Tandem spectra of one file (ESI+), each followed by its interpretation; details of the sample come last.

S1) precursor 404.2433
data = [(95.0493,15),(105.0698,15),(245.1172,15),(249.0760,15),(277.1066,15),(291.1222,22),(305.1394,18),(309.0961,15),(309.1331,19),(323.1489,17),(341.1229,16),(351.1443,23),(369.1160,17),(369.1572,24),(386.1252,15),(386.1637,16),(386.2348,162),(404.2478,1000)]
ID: Low-mass fragments fit 105.0698 C8H9+, 95.0493 C6H7O+. It comes off at 4.8 min.

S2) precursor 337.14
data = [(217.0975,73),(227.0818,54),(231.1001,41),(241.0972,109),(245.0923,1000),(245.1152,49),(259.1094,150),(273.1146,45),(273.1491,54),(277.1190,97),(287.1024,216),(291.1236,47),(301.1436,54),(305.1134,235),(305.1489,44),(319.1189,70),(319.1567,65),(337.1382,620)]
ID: Unassigned. It comes off at 4.9 min.

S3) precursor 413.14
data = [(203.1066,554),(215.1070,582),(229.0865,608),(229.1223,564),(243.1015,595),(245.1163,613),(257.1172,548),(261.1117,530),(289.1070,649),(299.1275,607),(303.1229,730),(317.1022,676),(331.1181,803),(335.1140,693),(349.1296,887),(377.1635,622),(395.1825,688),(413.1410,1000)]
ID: Probably not a sample metabolite as such: calcium adduct ion, CaC14H31NO8S+. Confidence 0.58. It comes off at 4.8 min.

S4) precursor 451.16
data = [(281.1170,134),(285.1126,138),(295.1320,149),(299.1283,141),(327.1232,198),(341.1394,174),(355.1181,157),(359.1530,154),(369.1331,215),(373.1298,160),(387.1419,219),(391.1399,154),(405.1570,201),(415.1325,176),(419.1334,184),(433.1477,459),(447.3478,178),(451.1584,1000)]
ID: Unassigned. It comes off at 4.8 min.

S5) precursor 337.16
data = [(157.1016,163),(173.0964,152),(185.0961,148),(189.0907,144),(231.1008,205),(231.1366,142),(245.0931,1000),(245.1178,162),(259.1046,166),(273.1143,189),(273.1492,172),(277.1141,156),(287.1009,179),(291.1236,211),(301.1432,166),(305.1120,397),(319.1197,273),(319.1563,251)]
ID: Probably not a sample metabolite as such: calcium adduct ion, CaC13H31NO4S+. This scan alone may not settle the call. Confidence 0.69. It comes off at 4.9 min.

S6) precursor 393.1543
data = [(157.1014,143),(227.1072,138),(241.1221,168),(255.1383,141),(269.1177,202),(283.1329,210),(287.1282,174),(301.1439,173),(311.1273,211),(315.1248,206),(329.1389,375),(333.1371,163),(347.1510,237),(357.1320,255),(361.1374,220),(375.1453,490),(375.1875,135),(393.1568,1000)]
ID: Not annotated. It comes off at 4.8 min.

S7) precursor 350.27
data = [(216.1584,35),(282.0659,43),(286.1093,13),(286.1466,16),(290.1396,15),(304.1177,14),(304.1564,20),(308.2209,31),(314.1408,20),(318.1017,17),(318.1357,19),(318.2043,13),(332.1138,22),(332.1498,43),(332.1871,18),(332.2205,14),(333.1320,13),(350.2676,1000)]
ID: Not annotated. It comes off at 4.9 min.

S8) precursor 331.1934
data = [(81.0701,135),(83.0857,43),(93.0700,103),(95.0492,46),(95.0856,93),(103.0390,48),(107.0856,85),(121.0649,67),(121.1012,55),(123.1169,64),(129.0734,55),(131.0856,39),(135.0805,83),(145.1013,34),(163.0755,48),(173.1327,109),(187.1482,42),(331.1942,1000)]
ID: Low-mass fragments fit 173.1327 C13H17+, 131.0856 C10H11+, 123.1169 C9H15+, 121.1012 C9H13+, 121.0649 C8H9O+, 107.0856 C8H11+, 103.0390 C4H7O3+, 95.0856 C7H11+, 95.0492 C6H7O+, 93.0700 C7H9+, 83.0857 C6H11+, 81.0701 C6H9+. It comes off at 4.9 min.

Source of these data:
Source given for the study: environmental samples
MS platform: Q Exactive
Latitude and longitude as deposited: 34.85 N, 121.45 W
Method: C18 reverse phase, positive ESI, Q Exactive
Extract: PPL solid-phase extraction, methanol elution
Material: seawater dissolved organic matter
Title: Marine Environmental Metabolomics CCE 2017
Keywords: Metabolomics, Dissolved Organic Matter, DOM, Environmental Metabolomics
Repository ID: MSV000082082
